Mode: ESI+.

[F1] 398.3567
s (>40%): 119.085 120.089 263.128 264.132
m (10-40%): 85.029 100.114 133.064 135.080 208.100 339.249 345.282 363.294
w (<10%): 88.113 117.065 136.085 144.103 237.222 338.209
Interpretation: Fragments with one fitting formula: 119.085 C9H11+, 117.065 C4H9N2O2+, 88.113 C5H14N+, 85.029 C4H5O2+. tR 61 s.

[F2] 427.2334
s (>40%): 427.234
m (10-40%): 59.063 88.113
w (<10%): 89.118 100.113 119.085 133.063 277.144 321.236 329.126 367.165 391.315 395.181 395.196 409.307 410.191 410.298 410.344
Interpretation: Fragments with one fitting formula: 100.113 C6H14N+, 88.113 C5H14N+. tR 64 s.

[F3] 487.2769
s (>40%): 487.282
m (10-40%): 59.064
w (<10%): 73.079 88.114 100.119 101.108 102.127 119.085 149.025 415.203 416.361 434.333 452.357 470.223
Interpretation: Fragments with one fitting formula: 119.085 C9H11+, 102.127 C6H16N+, 101.108 C5H13N2+. tR 48 s.

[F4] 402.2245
s (>40%): 133.065 [C9H9O+] 251.127 [C14H19O4+]
m (10-40%): 385.200 [C23H29O5+]
w (<10%): 105.071 156.093 171.117 [C13H15+] 235.132 [C14H19O3+] 321.185 339.194 367.189 402.228 [precursor]
Interpretation: Ion formula probably C23H32NO5+. tR 53 s.

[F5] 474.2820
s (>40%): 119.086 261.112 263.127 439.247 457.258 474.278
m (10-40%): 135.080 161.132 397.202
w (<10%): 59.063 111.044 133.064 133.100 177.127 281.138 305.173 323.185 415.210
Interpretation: Precursor loses NH3 to 457.258, H2O + NH3 to 439.247, C3H9N to 415.210. Ranked ion formulas (unconfirmed): C27H40NO6+, score 0.83. If C27H40NO6+: main product ions: 457.258 C27H37O6+, 439.247 C27H35O5+, 415.210 C24H31O6+, 397.202 C24H29O5+, 323.185 C18H27O5+, 305.173 C18H25O4+, 281.138 C15H21O5+, 263.127 C15H19O4+, 261.112 C15H17O4+, 177.127 C12H17O+, 161.132 C12H17+, 135.080 C9H11O+, 133.100 C10H13+, 119.086 C9H11+, 111.044 C6H7O2+. tR 58 s.

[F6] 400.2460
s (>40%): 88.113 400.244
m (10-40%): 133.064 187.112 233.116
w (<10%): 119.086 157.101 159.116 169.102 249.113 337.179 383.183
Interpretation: Ion formula probably C22H35NNaO4+. Another ion of the same compound would help confirm this. tR 61 s.

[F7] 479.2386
s (>40%): 479.238 [precursor]
m (10-40%): 419.183 [C24H28NaO5+]
w (<10%): 88.112 434.175 435.259 443.347 461.299 462.208
Interpretation: Ion formula probably C27H36NaO6+. This scan alone may not settle the call. tR 59 s.

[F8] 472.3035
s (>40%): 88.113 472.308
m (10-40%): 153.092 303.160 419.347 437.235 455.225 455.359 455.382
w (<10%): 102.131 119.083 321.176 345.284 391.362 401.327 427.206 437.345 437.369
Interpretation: Fragments with one fitting formula: 88.113 C5H14N+. tR 62 s.

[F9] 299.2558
s (>40%): 281.248 [C18H33O2+]
m (10-40%): 130.936 187.000 263.234 299.253
w (<10%): 81.072 95.088 96.951 109.103 111.120 135.081 [C9H11O+] 149.135 181.157 193.160 235.240 239.136 245.230 282.174
Interpretation: The ion is C18H35O3+. This scan alone may not settle the call. tR 53 s.
Possible structures for C18H34O3 [M+H]+ (probability): FA 18:1+1O, CCCCCCCCC1OC1CCCCCCCC(=O)O, p=0.25; 10-Oxooctadecanoic acid, CCCCCCCCC(=O)CCCCCCCCC(=O)O, p=0.16; 4-Oxooctadecanoic acid, CCCCCCCCCCCCCCC(=O)CCC(=O)O, p=0.03; other, p=0.56

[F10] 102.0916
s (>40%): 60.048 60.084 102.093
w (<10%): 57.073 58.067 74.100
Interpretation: Ion formula probably C5H12NO+. tR 65 s.

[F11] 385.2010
s (>40%): 133.065 [C9H9O+] 251.128 [C14H19O4+]
m (10-40%): 385.203 [precursor]
w (<10%): 105.071 119.087 325.167 350.275
Interpretation: Ion C23H29O5+, likely [M+H]+ of C23H28O5; structure open. tR 53 s.

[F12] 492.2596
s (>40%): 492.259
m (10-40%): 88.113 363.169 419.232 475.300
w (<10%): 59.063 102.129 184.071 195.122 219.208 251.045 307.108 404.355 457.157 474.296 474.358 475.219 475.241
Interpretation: Fragments with one fitting formula: 102.129 C6H16N+, 88.113 C5H14N+. tR 59 s.

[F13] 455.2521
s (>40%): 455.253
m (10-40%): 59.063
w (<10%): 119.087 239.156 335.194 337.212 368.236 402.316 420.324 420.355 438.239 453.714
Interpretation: Ion formula probably C26H35N2O5+. Another ion of the same compound would help confirm this. tR 55 s.

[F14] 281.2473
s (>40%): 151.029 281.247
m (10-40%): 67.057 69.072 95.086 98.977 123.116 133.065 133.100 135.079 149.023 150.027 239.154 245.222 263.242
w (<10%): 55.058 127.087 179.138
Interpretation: Ion formula probably C18H33O2+. tR 60 s.

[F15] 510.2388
s (>40%): 451.163 [C19H33O8P2+] 493.209 [C22H39O8P2+]
m (10-40%): 331.131 377.089 387.195 395.100 [C15H25O8P2+] 433.151 510.235 [precursor]
w (<10%): 175.013 275.067 321.031 339.037 439.356 475.377
Interpretation: Ion formula probably C22H42NO8P2+. This scan alone may not settle the call. tR 48 s.

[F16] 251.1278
s (>40%): 133.065 [C9H9O+]
m (10-40%): 105.070 [C8H9+] 251.129 [precursor]
w (<10%): 77.039 79.056 149.025 177.057
Interpretation: Ion C14H19O4+, likely [M+H]+ of C14H18O4; structure open. Class: Benzene and substituted derivatives. tR 52 s.

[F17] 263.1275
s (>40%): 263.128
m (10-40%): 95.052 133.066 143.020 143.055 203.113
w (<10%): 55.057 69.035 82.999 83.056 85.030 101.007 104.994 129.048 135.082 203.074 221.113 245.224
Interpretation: The ion is C15H19O4+. This scan alone may not settle the call. tR 66 s.

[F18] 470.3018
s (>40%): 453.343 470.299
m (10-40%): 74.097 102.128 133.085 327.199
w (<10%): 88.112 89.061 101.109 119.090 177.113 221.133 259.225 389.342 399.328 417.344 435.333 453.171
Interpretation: Fragments with one fitting formula: 102.128 C6H16N+, 88.112 C5H14N+, 74.097 C4H12N+. tR 50 s.

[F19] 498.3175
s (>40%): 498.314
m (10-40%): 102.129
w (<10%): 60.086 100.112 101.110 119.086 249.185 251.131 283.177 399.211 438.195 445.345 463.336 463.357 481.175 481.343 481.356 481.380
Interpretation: Fragments with one fitting formula: 102.129 C6H16N+, 100.112 C6H14N+. Ranked ion formulas (unconfirmed): C23H49NO8P+, score 0.17. tR 56 s.

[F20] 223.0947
s (>40%): 149.023 [C8H5O3+]
m (10-40%): 177.049 181.089
w (<10%): 93.032 94.026 107.084 121.030 121.954 135.082 139.011 139.049 140.116 163.015 177.057 181.065 181.135 205.187 207.029
Interpretation: Ion C12H15O4+, likely [M+H]+ of C12H14O4; structure open. Class: Benzene and substituted derivatives. tR 66 s.
Possible structures for C12H14O4 [M+H]+ (probability): Diethyl phthalate, CCOC(=O)c1ccccc1C(=O)OCC, p=0.38; Monobutyl phthalate, CCCCOC(=O)c1ccccc1C(=O)O, p=0.24; other, p=0.38

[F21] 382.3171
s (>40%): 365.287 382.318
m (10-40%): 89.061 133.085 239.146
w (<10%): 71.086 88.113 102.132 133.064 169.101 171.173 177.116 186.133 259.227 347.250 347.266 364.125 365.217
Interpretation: Fragments with one fitting formula: 89.061 C4H9O2+, 88.113 C5H14N+. tR 55 s.

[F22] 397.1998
s (>40%): 397.199 [precursor]
m (10-40%): 119.085 [C9H11+] 133.065 [C9H9O+] 135.080 [C9H11O+] 207.101 [C12H15O3+] 263.127 [C15H19O4+]
w (<10%): 101.024 [C4H5O3+] 107.086 [C8H11+] 129.055 [C6H9O3+] 133.100 145.100 149.095 [C10H13O+] 157.100 161.094 171.116 [C13H15+] 173.096 [C12H13O+] 199.110 217.122 [C14H17O2+]
Interpretation: Ion formula probably C24H29O5+. tR 63 s.
Possible structures for C24H30O6 [M+H-H2O]+ (probability): Dimethyldibenzylidene sorbitol, Cc1ccc(C2OC3COC(c4ccc(C)c(C)c4)OC3C(C(O)CO)O2)cc1C, p=0.10; Cc1cc(C)cc(C2OC3COC(c4cc(C)cc(C)c4)OC3C(C(O)CO)O2)c1, p=0.03; other, p=0.87

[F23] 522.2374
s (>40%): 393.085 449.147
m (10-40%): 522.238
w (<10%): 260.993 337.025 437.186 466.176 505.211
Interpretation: Ranked ion formulas (unconfirmed): C32H32N3O4+, score 0.56. If C32H32N3O4+: peaks explained: 505.211 C32H29N2O4+, 449.147 C28H21N2O4+, 393.085 C24H13N2O4+. tR 51 s.

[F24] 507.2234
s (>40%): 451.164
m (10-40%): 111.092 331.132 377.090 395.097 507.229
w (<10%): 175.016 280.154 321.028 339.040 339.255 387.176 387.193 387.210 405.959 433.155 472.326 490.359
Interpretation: Precursor loses C4H8 to 451.164. Fragments with one fitting formula: 111.092 C6H11N2+. tR 51 s.

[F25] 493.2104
s (>40%): 451.164 [C19H33O8P2+] 493.211 [precursor]
m (10-40%): 331.131 377.095 387.191 395.101 [C15H25O8P2+] 433.148 476.299
w (<10%): 88.115 97.079 175.014 185.079 231.078 [C10H16O4P+] 251.051 420.230 433.167 437.145 457.364
Interpretation: Ion formula probably C22H39O8P2+. Another ion of the same compound would help confirm this. tR 50 s.

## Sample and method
Sample origin: Homo sapiens
Study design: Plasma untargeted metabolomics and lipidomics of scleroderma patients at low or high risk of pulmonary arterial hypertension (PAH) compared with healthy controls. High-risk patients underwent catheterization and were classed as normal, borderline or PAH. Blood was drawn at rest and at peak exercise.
This injection: material: plasma; treatment: rest; method: reversed-phase LC-MS, positive mode, QTOF; clinical group: scleroderma, low risk of PAH
Project: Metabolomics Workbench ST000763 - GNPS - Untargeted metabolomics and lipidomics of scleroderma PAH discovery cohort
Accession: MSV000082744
